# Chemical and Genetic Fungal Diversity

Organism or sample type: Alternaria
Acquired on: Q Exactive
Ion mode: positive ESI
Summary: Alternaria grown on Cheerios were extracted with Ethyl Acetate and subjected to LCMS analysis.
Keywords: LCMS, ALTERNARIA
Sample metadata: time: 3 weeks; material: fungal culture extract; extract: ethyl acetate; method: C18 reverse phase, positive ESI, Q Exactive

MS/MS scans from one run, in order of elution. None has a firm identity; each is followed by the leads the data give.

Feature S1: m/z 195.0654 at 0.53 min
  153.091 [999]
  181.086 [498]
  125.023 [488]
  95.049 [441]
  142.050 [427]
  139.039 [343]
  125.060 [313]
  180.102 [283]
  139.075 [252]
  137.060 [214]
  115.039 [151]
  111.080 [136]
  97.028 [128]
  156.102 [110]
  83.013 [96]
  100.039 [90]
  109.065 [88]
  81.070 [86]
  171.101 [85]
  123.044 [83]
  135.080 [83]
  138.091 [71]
C10H11O4+; most likely C10H10O4 as [M+H]+. No structure assigned. Estimated probability 0.79.

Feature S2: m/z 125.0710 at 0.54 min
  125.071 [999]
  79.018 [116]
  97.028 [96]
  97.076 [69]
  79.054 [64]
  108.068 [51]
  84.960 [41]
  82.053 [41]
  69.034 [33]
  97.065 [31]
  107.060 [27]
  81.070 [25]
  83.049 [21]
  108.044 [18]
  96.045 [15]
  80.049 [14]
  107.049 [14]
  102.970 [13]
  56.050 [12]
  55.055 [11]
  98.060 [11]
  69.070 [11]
Losses from the precursor: NH3 to 108.044, H2O to 107.060, CO to 97.076, CH3NO to 80.049. C6H9N2O+; most likely C6H8N2O as [M+H]+. No structure assigned. Estimated probability 0.81.

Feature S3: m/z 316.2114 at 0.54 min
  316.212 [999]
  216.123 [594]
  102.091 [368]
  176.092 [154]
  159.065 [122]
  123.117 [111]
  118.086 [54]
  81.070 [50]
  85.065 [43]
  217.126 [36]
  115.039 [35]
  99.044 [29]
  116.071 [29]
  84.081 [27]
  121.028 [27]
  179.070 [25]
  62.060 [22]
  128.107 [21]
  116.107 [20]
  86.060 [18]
[M+H]+ of C16H29NO5; best candidate, uncertain: COC(=O)CCC(=O)OCCN1C(C)(C)CC(O)CC1(C)C. Estimated probability 0.62.
Ranked candidates for C16H29NO5 [M+H]+: COC(=O)CCC(=O)OCCN1C(C)(C)CC(O)CC1(C)C 62%; C=C(CC(=O)OC)OOCCN1C(C)(C)CC(O)CC1(C)C 6%; COC(=O)CCC(=O)OCCN1C(C)(C)CCC(O)C1(C)C 3%; none of these 29%

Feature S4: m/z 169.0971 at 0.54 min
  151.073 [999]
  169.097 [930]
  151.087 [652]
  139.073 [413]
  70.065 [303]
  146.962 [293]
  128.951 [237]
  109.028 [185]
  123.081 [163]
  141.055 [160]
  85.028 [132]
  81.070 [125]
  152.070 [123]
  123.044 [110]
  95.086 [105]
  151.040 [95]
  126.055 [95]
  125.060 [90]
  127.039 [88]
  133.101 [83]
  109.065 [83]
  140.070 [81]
Losses from the precursor: NH3 to 152.070, H2O to 151.087. Ion formula probably C8H13N2O2+.

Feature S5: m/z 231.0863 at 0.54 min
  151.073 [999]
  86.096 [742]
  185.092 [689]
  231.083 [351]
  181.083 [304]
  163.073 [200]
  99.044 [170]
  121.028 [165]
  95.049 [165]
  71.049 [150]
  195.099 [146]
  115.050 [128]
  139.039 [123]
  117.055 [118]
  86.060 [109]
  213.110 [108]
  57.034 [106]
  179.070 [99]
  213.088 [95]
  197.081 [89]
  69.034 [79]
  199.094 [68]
Losses from the precursor: C5H8O4 to 99.044. By mass alone: 99.044 C5H7O2+, 95.049 C6H7O+, 71.049 C4H7O+.

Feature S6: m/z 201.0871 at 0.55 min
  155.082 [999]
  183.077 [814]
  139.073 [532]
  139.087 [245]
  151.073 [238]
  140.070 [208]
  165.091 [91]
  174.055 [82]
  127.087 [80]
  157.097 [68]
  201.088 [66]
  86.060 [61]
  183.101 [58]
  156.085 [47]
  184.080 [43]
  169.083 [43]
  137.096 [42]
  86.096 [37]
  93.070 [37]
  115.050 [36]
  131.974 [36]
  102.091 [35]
Losses from the precursor: H2O to 183.077, CH2O2 to 155.082. C8H13N2O4+; most likely C8H12N2O4 as [M+H]+. No structure assigned. Estimated probability 0.76.

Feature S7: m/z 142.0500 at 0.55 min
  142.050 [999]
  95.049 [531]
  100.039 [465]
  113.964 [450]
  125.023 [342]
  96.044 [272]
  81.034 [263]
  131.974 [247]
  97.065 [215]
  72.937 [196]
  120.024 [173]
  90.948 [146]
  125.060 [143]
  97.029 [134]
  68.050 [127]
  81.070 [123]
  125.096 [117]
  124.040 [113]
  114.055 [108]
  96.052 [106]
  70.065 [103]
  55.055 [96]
Losses from the precursor: NH3 to 125.023, C2H2O to 100.039, CH3NO to 97.029, CH2O2 to 96.044. The ion is C6H8NO3+. A better scan would help confirm this.

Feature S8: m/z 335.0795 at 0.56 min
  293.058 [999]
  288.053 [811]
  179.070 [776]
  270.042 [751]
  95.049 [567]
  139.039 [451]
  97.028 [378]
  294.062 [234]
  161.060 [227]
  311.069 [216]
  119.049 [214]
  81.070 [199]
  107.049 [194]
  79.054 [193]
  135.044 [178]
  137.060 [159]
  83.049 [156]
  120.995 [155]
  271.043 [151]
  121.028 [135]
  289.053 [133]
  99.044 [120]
Likely metal adduct ion. Estimated probability 0.52.

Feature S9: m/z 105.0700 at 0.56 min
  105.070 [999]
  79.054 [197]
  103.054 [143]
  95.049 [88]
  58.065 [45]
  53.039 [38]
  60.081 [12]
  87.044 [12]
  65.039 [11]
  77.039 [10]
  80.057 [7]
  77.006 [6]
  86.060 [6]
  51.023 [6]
The ion is C8H9+.

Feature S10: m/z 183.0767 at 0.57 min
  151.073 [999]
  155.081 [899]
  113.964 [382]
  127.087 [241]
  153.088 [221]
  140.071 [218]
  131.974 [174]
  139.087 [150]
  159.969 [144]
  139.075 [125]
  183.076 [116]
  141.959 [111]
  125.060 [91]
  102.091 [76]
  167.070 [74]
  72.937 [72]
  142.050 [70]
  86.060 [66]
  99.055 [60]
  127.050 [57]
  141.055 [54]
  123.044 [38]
Losses from the precursor: CO to 155.081, HNCO to 140.071, CO2 to 139.087. Ion formula probably C8H11N2O3+. Some main peaks are unassigned, so the spectrum may be mixed.

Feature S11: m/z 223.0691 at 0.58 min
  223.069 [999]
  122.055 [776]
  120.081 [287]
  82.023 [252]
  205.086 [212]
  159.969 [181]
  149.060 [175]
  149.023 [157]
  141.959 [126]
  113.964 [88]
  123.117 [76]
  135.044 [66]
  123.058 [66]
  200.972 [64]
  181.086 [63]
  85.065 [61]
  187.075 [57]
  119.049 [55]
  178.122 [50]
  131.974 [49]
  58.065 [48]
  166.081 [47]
The ion is C8H12N2NaO4+. This ion alone may not settle the call.

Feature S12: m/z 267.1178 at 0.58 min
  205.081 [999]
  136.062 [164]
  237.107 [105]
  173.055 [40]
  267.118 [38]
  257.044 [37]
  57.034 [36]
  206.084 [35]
Losses from the precursor: CH2O to 237.107. C8H16N6NaO3+; most likely C8H16N6O3 as [M+Na]+. No structure assigned. Estimated probability 0.78.
Ranked candidates for C8H16N6O3 [M+Na]+: COCN(COC)c1nc(N)nc(NCO)n1 47%; COCNc1nc(NCO)nc(NCOC)n1 10%; COCNc1nc(N)nc(N(CO)COC)n1 5%; none of these 38%

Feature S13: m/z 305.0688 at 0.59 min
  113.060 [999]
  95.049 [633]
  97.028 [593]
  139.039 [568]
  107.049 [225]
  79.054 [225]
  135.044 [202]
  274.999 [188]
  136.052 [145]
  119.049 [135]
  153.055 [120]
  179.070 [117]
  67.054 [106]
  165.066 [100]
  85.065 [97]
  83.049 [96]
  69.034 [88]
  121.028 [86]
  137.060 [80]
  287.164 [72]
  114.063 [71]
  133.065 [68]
Ion formula probably C12H17O7S+. This ion alone may not settle the call. Estimated probability 0.67.

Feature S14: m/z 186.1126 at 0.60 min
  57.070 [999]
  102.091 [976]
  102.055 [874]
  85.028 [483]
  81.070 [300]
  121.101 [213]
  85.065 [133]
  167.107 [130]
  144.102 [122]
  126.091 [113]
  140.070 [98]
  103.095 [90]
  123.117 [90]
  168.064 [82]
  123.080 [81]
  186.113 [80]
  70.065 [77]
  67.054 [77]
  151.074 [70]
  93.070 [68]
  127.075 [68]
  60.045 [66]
Losses from the precursor: C2H2O to 144.102, C2H4O2 to 126.091, C5H7NO3 to 57.070. C9H16NO3+; most likely C9H15NO3 as [M+H]+. No structure assigned. Estimated probability 0.82.
Ranked candidates for C9H15NO3 [M+H]+: CC(=O)CC(=O)NC(=O)CC(C)C (in silico) 7%; 2-methyl-N-(3-oxobutanoyl)butanamide, CCC(C)C(=O)NC(=O)CC(C)=O 6%; N-(3-oxobutanoyl)pentanamide, CCCCC(=O)NC(=O)CC(C)=O 4%; none of these 83%

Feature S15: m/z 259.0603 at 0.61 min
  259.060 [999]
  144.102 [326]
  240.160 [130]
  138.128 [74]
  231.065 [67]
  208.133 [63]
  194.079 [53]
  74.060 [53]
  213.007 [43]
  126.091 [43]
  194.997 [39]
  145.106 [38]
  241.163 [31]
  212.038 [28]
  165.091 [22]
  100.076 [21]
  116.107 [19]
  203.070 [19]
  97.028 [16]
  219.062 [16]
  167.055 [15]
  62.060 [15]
Losses from the precursor: CO to 231.065. The ion is C14H11O5+. A better scan would help confirm this.

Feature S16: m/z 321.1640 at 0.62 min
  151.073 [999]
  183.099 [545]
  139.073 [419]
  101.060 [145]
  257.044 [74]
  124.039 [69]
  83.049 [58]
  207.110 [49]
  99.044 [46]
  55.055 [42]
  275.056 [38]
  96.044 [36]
By mass alone: 124.039 C6H6NO2+, 101.060 C5H9O2+, 83.049 C5H7O+.

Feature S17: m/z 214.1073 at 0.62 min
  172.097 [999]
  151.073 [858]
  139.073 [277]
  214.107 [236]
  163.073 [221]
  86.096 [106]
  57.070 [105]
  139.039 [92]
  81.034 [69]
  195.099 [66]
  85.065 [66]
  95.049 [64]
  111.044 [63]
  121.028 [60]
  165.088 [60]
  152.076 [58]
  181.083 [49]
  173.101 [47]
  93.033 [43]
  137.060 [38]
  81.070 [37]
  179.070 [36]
Losses from the precursor: C2H2O to 172.097. C10H16NO4+; most likely C10H15NO4 as [M+H]+. No structure assigned.

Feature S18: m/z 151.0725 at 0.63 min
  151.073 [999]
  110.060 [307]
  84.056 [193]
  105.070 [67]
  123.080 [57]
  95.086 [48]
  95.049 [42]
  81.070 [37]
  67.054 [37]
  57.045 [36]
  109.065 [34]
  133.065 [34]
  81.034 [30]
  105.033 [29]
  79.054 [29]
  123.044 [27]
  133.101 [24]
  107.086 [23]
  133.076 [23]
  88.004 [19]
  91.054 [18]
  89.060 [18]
By mass alone: 110.060 C6H8NO+, 95.086 C7H11+, 84.056 C3H6N3+.

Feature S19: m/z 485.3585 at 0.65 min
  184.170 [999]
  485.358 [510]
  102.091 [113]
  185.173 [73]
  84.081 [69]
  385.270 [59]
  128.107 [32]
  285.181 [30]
Ion formula probably C26H49N2O6+. Estimated probability 0.50.
Ranked candidates for C26H48N2O6 [M+H]+: CC1(C)CC(O)CC(C)(C)N1CCOC(=O)CCC(=O)OCCN1C(C)(C)CC(O)CC1(C)C (in silico) 16%; none of these 84%

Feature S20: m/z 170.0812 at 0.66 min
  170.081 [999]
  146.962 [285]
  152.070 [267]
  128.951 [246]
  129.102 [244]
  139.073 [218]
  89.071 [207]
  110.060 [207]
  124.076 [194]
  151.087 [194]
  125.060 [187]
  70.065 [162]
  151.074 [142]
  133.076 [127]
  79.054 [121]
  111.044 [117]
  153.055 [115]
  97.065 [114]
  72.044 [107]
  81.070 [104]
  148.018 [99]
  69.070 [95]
Losses from the precursor: H2O to 152.070, CH3NO to 125.060, CH2O2 to 124.076, C2H4O2 to 110.060. The ion is C8H12NO3+. Estimated probability 0.98.
Ranked candidates for C8H11NO3 [M+H]+: 6-hydroxydopamine, NCCc1cc(O)c(O)cc1O 7%; 5-carbamoylbicyclo[3.1.0]hexane-2-carboxylic acid, NC(=O)C12CCC(C(=O)O)C1C2 4%; Norepinephrine, NCC(O)c1ccc(O)c(O)c1 3%; none of these 86%

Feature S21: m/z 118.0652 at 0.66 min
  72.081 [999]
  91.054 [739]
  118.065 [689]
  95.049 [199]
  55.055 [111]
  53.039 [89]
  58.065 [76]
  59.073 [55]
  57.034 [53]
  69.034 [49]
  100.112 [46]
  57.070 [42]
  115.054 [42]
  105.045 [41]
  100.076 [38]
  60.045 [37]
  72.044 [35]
Losses from the precursor: HCN to 91.054. Ion formula probably C8H8N+.

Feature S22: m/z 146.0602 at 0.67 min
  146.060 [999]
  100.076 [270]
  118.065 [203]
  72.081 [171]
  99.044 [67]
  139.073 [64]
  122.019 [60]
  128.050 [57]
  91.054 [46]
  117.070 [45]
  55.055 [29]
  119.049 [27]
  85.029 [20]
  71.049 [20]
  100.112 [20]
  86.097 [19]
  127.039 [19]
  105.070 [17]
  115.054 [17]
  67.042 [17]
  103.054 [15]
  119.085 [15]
Losses from the precursor: H2O to 128.050, CO to 118.065. Ion formula probably C9H8NO+.
